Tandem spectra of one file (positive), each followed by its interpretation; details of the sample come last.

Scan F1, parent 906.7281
137.096 5 C9H13O+
184.075 100
185.073 13
189.111 4
203.194 5
231.211 5 C17H27+
245.145 4
305.975 5
344.204 4 C24H26NO+
566.552 3
606.386 5
627.712 4
629.537 4
629.590 4
631.554 4
758.570 3
781.514 5
806.580 5
844.622 3
845.652 4
903.702 6
904.702 5
Result: Tentatively the lipid PC O-46:5 (C54H100NO7P, [M+H]+). Estimated probability 0.68. Eluted at 557 s.

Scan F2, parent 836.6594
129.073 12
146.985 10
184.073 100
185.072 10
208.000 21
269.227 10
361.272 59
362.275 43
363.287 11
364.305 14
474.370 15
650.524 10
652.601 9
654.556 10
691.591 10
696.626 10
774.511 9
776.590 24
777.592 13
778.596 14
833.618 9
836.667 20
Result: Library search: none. Formula: undetermined. Mass differences fit C3H9N to 777.592. Eluted at 562 s.

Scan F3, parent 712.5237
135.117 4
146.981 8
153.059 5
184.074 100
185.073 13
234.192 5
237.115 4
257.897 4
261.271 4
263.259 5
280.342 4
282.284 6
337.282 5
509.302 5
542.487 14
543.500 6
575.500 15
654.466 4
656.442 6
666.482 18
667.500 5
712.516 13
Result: Tentatively the lipid LPC 32:4 (C40H74NO7P, [M+H]+). Estimated probability 0.58. Eluted at 563 s.

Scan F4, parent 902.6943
125.002 8
156.076 11
184.074 100
185.084 12 C12H11NO+•
305.278 8
376.036 9
542.492 7
551.507 8 C35H67O4+
629.553 11 C41H73O4+
667.494 6
719.646 10
782.569 7
784.595 7
802.348 8
840.600 6
841.611 14
842.658 7
843.632 9 C51H88O7P+ (C3H9N lost)
883.462 7
886.504 6
900.666 11
902.690 19
Result: Tentatively the lipid PC O-46:7 (C54H96NO7P, [M+H]+). A better scan would help confirm this. Estimated probability 0.69. Eluted at 563 s.

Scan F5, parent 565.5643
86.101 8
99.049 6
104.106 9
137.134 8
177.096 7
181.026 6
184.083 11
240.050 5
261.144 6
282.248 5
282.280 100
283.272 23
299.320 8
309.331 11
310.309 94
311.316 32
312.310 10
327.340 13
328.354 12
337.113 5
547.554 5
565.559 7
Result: The ion is C36H73N2O2+. A better scan would help confirm this. Eluted at 564 s.

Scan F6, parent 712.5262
97.105 4
135.115 3
146.981 11
161.014 4
184.074 100
185.079 9
239.239 4 C16H31O+
295.151 3
298.218 4
337.277 4 C21H37O3+
433.409 4
542.487 9
543.512 4
572.524 3
573.483 5
575.509 12 C37H67O4+
653.451 8
653.602 3
654.468 4
666.495 13
667.490 5
704.580 4
Result: Ion C40H75NO7P+, likely [M+H]+ of C40H74NO7P; structure open. Likely class: Glycerophospholipids. Estimated probability 0.75. Eluted at 564 s.

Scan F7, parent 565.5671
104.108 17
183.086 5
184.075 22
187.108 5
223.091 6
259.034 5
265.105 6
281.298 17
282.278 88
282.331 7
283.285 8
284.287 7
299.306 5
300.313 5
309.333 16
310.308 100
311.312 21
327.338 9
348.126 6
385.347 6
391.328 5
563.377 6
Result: Ion C36H73N2O2+, likely [M+H]+ of C36H72N2O2; structure open. Eluted at 565 s.

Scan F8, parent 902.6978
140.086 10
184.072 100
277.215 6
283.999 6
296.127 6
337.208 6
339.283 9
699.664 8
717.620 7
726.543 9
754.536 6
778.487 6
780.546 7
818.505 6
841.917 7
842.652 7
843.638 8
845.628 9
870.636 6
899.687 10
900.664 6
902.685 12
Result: Ion formula probably C54H97NO7P+. A better scan would help confirm this. Eluted at 566 s.

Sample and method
Organism: Homo sapiens
MS platform: maXis
Run details: method: Bruker maXis Impact II, C18 reversed-phase LC-MS/MS; material: sputum; clinical group: cystic fibrosis; extract: ethyl acetate and methanol
Dataset: Longitudinal CF Sputum Samples
Keywords: Cystic Fibrosis
Repository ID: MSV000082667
